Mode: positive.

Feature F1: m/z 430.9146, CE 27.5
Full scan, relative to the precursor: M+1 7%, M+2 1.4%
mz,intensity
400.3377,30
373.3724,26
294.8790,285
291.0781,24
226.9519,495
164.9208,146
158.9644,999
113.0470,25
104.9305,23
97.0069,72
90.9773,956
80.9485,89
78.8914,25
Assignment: Probably not a sample metabolite as such: salt cluster ion, C6H6O12Na7+. Elutes at 0.2 min.

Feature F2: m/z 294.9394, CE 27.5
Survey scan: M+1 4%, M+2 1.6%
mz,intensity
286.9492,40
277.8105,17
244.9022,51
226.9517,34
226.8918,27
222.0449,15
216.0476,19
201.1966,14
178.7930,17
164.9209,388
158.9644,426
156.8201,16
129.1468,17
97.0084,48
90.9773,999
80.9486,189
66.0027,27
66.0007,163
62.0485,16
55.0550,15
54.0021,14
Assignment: Likely inorganic or metal-containing ion. Elutes at 0.2 min.

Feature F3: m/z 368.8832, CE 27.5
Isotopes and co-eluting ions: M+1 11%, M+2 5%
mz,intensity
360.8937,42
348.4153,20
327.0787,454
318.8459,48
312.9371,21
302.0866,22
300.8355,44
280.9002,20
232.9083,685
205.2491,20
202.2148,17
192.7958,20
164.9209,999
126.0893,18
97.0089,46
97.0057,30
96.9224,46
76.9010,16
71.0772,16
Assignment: Likely inorganic or metal-containing ion. Elutes at 0.2 min.

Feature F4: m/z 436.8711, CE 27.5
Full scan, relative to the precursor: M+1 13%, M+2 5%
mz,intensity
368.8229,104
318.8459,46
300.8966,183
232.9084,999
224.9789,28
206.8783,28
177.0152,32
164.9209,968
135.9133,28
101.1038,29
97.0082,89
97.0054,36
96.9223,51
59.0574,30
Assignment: Likely inorganic or metal-containing ion. Elutes at 0.3 min.

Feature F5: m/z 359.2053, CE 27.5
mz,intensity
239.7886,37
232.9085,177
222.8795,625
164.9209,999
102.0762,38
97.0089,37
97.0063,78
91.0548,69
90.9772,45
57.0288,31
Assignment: Ion formula probably C21H28NO4+. What was isolated is the M+1 isotope of that ion. The spectrum may be mixed. Elutes at 0.3 min.

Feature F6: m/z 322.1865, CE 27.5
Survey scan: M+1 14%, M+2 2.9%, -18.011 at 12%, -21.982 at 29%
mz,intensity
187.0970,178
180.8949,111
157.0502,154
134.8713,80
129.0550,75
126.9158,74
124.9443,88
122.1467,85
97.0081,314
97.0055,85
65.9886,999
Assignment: By mass alone: 129.0550 C6H9O3+. Elutes at 0.3 min.

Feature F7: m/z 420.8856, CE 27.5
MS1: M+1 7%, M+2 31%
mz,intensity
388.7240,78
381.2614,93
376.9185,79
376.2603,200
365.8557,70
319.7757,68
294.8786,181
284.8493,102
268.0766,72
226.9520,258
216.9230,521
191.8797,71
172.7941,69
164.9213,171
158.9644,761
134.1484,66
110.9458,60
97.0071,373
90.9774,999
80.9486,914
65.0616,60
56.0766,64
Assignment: Likely inorganic or metal-containing ion. Elutes at 0.3 min.

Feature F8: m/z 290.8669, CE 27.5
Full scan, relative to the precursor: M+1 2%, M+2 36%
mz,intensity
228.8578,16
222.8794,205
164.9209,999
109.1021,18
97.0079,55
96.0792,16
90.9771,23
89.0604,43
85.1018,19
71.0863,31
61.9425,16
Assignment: Likely inorganic or metal-containing ion. Elutes at 0.3 min.

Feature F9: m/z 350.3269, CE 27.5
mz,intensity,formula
329.8196,163,
296.1328,158,
257.0331,146,
242.9895,138,
224.8766,181,
215.0149,135,
164.9212,390,
151.0969,999,C6H15O4+
133.0861,226,
107.0708,196,C4H11O3+
97.0066,410,
90.9774,384,
89.0604,641,
85.1019,150,C6H13+
78.0024,133,
73.0273,130,
71.0864,191,C5H11+
57.0708,238,C4H9+
53.9763,146,
Assignment: Likely formula C19H40O4 ([M+NH4]+, ion C19H44NO4+). Likely class: Organooxygen compounds. A better scan would help confirm this. The spectrum may be mixed. Elutes at 0.3 min.
Ranked candidates for C19H40O4 [M+NH4]+: 2-[2-(2-tridecoxyethoxy)ethoxy]ethanol, CCCCCCCCCCCCCOCCOCCOCCO: 0.39 | 2-[2-(2-tridecan-2-yloxyethoxy)ethoxy]ethanol, CCCCCCCCCCCC(C)OCCOCCOCCO: 0.08 | other: 0.53

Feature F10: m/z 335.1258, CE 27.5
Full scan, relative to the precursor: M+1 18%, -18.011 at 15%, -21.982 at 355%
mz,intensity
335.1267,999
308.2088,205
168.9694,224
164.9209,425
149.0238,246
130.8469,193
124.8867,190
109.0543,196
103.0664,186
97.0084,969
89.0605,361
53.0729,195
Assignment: The ion is C19H20NaO4+. This ion alone may not settle the call. Much of the strong signal is not assigned to this ion. Elutes at 0.3 min.

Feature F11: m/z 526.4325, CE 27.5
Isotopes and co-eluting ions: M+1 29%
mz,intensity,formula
368.4080,91,
327.6899,109,
327.2016,140,C14H31O8+
253.7127,93,
177.1127,303,
133.0862,999,
128.9539,104,
118.0061,92,
112.9309,113,
107.0708,159,C4H11O3+
97.0094,201,
97.0061,360,
92.0517,98,
89.0603,852,
87.0444,96,C4H7O2+
56.0328,94,
Assignment: Likely formula C27H56O8 ([M+NH4]+, ion C27H60NO8+). Likely class: Organooxygen compounds. A better scan would help confirm this. Elutes at 0.3 min.
Ranked candidates for C27H56O8 [M+NH4]+: CCCCCCCCCCCCCOCCOCCOCCOCCOCCOCCOCCO: 0.32 | CC(C)CCCCCCCCCCOCCOCCOCCOCCOCCOCCOCCO: 0.05 | other: 0.63

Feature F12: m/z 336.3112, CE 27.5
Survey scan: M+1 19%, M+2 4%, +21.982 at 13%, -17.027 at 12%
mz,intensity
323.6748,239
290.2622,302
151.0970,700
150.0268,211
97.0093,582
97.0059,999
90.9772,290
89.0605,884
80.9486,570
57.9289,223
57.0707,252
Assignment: The ion is C18H42NO4+. A better scan would help confirm this. Much of the strong signal is not assigned to this ion. Elutes at 0.3 min.

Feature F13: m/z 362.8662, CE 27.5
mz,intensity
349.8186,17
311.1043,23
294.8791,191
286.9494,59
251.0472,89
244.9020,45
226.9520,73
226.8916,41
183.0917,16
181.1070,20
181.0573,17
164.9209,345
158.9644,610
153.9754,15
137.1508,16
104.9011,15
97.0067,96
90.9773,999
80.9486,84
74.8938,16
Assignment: Likely inorganic or metal-containing ion. The spectrum may be mixed. Elutes at 0.3 min.

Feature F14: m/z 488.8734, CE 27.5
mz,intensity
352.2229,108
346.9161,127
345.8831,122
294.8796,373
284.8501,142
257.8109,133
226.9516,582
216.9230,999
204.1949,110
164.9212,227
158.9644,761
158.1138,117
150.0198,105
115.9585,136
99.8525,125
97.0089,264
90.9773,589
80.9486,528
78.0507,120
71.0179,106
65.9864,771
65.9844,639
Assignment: Likely inorganic or metal-containing ion. Elutes at 0.4 min.

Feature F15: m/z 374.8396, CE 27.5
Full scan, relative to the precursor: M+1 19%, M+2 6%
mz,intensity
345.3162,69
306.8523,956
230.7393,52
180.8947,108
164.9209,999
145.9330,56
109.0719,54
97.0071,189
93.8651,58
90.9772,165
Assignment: Likely inorganic or metal-containing ion. Elutes at 0.4 min.

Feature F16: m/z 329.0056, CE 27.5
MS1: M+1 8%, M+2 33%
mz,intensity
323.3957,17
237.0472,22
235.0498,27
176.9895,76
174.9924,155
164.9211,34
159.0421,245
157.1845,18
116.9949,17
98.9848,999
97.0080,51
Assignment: Ion formula probably C9H19Cl3O4P+. What was isolated is the M+2 isotope of that ion. Elutes at 0.4 min.

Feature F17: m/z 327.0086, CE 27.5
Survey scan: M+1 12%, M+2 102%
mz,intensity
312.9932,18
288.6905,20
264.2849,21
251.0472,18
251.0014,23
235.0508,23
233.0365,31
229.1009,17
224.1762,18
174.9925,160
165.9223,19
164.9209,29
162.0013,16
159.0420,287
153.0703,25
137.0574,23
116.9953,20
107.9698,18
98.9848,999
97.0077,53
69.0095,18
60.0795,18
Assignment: Ion formula probably C9H19Cl3O4P+. Elutes at 0.4 min.

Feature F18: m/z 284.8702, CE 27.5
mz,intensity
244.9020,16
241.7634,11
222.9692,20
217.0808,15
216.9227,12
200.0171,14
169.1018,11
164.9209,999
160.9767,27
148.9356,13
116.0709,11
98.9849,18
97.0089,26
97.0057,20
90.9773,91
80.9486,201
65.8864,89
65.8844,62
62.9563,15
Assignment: Likely inorganic or metal-containing ion. The spectrum may be mixed. Elutes at 0.4 min.

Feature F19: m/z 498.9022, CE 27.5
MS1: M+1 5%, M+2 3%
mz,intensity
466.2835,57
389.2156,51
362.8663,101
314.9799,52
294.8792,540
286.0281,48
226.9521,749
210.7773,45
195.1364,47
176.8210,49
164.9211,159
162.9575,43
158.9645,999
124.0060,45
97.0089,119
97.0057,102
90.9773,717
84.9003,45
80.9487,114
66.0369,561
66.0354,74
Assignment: Likely inorganic or metal-containing ion. Elutes at 0.4 min.

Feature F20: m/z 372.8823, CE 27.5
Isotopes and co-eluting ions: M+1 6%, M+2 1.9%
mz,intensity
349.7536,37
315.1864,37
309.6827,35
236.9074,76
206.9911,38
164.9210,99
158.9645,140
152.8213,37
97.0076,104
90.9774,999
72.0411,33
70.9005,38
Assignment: Likely inorganic or metal-containing ion. Elutes at 0.4 min.

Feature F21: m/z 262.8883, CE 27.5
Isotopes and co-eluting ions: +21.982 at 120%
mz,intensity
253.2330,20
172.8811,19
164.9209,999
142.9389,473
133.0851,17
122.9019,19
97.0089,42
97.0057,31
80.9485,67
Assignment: Likely inorganic or metal-containing ion. Elutes at 0.4 min.

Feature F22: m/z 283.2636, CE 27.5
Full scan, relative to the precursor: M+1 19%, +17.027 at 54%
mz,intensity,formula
283.2637,999,C18H35O2+ precursor
171.0243,79,
164.9209,436,
149.1331,113,C11H17+
147.9987,108,
135.1172,168,C10H15+
133.0862,129,
121.1015,86,C9H13+
109.1018,215,C8H13+
107.0862,87,C8H11+
97.1020,99,C7H13+
97.0070,282,
95.0861,430,C7H11+
89.0603,172,
85.0656,87,C5H9O+
83.0863,198,C6H11+
81.0707,305,C6H9+
71.0863,80,C5H11+
71.0500,135,C4H7O+
69.0707,71,C5H9+
65.9246,895,
57.0708,101,C4H9+
Assignment: Likely formula C18H34O2 ([M+H]+, ion C18H35O2+). Elutes at 0.5 min.

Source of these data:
Acquired on: Thermo Q Exactive Orbitrap
Method: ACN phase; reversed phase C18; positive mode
Run type: blank
Data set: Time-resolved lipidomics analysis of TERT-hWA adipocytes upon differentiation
